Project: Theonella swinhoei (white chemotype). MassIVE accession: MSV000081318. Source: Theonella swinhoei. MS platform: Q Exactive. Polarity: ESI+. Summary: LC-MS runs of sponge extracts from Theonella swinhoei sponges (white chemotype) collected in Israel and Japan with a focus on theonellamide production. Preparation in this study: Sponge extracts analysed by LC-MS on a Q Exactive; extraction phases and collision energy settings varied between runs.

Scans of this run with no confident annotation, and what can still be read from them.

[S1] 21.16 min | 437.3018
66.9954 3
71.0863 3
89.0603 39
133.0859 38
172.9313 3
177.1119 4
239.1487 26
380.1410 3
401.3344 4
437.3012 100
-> Low-mass fragments fit 89.0603 C4H9O2+, 71.0863 C5H11+. Often a marker: 89.0603 (polyethylene glycol unit); isomers are possible.

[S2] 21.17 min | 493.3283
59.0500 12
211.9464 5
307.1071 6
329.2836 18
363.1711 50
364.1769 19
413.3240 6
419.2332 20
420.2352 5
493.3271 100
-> Unknown.

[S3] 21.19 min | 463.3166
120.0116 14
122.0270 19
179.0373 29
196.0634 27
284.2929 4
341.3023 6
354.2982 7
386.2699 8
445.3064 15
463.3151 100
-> No confident match or formula.

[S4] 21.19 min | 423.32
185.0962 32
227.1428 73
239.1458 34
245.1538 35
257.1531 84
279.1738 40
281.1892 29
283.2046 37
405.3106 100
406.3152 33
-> Unassigned.

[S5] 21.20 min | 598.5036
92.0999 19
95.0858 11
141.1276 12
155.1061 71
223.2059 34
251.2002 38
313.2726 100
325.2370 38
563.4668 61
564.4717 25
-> Low-mass fragments fit 141.1276 C9H17O+, 95.0858 C7H11+.

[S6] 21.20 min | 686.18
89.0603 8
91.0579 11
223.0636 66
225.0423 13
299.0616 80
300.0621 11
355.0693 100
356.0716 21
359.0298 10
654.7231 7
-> Likely siloxane background ion. Estimated probability 0.95.

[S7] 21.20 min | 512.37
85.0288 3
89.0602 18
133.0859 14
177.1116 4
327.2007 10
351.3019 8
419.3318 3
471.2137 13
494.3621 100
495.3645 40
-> Low-mass fragments fit 89.0602 C4H9O2+. Often a marker: 89.0602 (polyethylene glycol unit); isomers are possible.

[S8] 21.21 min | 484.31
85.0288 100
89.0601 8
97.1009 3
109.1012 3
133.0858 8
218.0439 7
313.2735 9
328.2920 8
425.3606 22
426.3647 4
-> Low-mass fragments fit 89.0601 C4H9O2+, 85.0288 C4H5O2+.

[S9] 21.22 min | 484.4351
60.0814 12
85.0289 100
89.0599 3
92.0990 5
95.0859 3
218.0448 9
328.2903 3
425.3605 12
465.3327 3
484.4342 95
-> Low-mass fragments fit 85.0289 C4H5O2+, 60.0814 C3H10N+. Often a marker: 85.0289 (the acylcarnitine marker); isomers are possible.

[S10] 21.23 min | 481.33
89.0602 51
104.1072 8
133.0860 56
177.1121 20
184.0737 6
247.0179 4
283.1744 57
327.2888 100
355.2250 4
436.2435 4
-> Low-mass fragments fit 104.1072 C5H14NO+, 89.0602 C4H9O2+. Often a marker: 89.0602 (polyethylene glycol unit); isomers are possible.

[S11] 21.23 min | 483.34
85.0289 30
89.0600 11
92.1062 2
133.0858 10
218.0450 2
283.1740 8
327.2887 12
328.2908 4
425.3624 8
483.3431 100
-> Low-mass fragments fit 89.0600 C4H9O2+, 85.0289 C4H5O2+. Often a marker: 89.0600 (polyethylene glycol unit); isomers are possible.

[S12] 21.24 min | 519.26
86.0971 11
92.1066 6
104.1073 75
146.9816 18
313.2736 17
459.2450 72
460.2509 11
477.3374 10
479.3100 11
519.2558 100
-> Low-mass fragments fit 104.1073 C5H14NO+, 86.0971 C5H12N+. Often a marker: 104.1073 (choline); isomers are possible.

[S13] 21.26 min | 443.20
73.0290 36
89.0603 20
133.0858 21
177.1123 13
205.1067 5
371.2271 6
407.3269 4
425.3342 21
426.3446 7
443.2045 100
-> Low-mass fragments fit 89.0603 C4H9O2+, 73.0290 C3H5O2+. Often a marker: 89.0603 (polyethylene glycol unit); isomers are possible.

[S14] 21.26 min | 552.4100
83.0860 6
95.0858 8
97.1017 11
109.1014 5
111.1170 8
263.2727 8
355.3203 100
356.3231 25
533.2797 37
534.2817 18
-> Low-mass fragments fit 111.1170 C8H15+, 109.1014 C8H13+, 97.1017 C7H13+, 95.0858 C7H11+, 83.0860 C6H11+.

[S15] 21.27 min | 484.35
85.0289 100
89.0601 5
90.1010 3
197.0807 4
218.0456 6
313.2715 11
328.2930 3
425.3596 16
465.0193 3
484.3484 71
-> Low-mass fragments fit 89.0601 C4H9O2+, 85.0289 C4H5O2+.

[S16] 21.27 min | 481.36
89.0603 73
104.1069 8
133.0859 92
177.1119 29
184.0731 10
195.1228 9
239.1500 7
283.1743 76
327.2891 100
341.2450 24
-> Low-mass fragments fit 104.1069 C5H14NO+, 89.0603 C4H9O2+. Often a marker: 89.0603 (polyethylene glycol unit); isomers are possible.

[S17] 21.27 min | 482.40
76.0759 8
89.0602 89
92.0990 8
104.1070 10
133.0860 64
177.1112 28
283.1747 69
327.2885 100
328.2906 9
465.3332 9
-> Low-mass fragments fit 133.0860 C6H13O3+, 104.1070 C5H14NO+, 89.0602 C4H9O2+, 76.0759 C3H10NO+. Often a marker: 133.0860 (polyethylene glycol unit), 89.0602 (polyethylene glycol unit); isomers are possible.

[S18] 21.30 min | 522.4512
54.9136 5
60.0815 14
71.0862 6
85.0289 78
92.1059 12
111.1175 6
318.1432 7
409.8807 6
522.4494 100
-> Low-mass fragments fit 111.1175 C8H15+, 85.0289 C4H5O2+, 71.0862 C5H11+, 60.0815 C3H10N+. Often a marker: 85.0289 (the acylcarnitine marker); isomers are possible.

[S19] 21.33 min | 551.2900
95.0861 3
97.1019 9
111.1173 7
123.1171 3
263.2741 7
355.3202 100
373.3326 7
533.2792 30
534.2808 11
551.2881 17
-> Low-mass fragments fit 111.1173 C8H15+, 97.1019 C7H13+.

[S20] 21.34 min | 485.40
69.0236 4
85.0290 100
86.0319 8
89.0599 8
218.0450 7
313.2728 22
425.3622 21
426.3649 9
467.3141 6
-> Low-mass fragments fit 89.0599 C4H9O2+, 85.0290 C4H5O2+.

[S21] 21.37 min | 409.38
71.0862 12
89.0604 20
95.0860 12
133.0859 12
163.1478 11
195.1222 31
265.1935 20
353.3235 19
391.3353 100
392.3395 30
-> Low-mass fragments fit 95.0860 C7H11+, 89.0604 C4H9O2+, 71.0862 C5H11+. Often a marker: 89.0604 (polyethylene glycol unit); isomers are possible.

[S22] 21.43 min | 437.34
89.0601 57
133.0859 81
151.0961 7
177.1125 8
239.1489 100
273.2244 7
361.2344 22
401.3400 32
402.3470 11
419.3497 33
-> Low-mass fragments fit 89.0601 C4H9O2+. Often a marker: 89.0601 (polyethylene glycol unit); isomers are possible.

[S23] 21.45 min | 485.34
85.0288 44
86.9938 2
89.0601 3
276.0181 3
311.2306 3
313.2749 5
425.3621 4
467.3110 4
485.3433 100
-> Low-mass fragments fit 89.0601 C4H9O2+, 85.0288 C4H5O2+.

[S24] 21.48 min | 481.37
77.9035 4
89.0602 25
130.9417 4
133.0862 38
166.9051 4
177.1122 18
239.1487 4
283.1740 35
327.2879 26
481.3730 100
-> Low-mass fragments fit 133.0862 C6H13O3+, 89.0602 C4H9O2+. Often a marker: 133.0862 (polyethylene glycol unit), 89.0602 (polyethylene glycol unit); isomers are possible.

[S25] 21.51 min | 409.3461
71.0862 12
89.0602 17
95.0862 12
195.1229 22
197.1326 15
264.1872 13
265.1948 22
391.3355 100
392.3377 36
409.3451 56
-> Low-mass fragments fit 95.0862 C7H11+, 89.0602 C4H9O2+, 71.0862 C5H11+. Often a marker: 89.0602 (polyethylene glycol unit); isomers are possible.

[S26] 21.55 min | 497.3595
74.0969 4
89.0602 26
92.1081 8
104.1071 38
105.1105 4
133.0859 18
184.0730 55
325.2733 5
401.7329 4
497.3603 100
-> Low-mass fragments fit 104.1071 C5H14NO+, 89.0602 C4H9O2+, 74.0969 C4H12N+. Often a marker: 104.1071 (choline), 89.0602 (polyethylene glycol unit); isomers are possible.

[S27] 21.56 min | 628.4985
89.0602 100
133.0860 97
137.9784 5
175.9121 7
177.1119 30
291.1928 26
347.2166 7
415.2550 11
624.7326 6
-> Low-mass fragments fit 133.0860 C6H13O3+, 89.0602 C4H9O2+. Often a marker: 133.0860 (polyethylene glycol unit), 89.0602 (polyethylene glycol unit); isomers are possible.

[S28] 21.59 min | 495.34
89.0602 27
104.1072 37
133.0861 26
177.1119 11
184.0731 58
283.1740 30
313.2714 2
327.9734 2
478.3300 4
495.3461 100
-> Low-mass fragments fit 133.0861 C6H13O3+, 104.1072 C5H14NO+, 89.0602 C4H9O2+. Often a marker: 133.0861 (polyethylene glycol unit), 104.1072 (choline), 89.0602 (polyethylene glycol unit); isomers are possible.

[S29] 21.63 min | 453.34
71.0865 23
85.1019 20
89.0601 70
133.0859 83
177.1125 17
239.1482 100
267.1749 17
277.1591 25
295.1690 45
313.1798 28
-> Low-mass fragments fit 89.0601 C4H9O2+, 85.1019 C6H13+. Often a marker: 89.0601 (polyethylene glycol unit); isomers are possible.

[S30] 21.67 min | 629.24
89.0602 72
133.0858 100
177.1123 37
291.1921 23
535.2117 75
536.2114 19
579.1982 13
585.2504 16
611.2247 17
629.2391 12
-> Low-mass fragments fit 89.0602 C4H9O2+. Often a marker: 89.0602 (polyethylene glycol unit); isomers are possible.

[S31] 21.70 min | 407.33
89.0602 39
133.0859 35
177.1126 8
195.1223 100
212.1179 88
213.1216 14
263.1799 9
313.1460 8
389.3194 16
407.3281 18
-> Low-mass fragments fit 89.0602 C4H9O2+. Often a marker: 89.0602 (polyethylene glycol unit); isomers are possible.

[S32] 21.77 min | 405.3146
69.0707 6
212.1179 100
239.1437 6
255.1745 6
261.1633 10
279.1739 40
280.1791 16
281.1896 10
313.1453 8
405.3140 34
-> Low-mass fragments fit 69.0707 C5H9+.

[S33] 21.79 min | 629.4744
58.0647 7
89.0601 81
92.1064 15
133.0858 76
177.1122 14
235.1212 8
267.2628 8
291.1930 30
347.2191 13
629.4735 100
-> Low-mass fragments fit 89.0601 C4H9O2+, 58.0647 C3H8N+. Often a marker: 89.0601 (polyethylene glycol unit); isomers are possible.

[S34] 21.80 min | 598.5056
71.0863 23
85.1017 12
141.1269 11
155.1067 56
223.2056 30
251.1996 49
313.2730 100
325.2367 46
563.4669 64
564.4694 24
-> Low-mass fragments fit 85.1017 C6H13+, 71.0863 C5H11+.
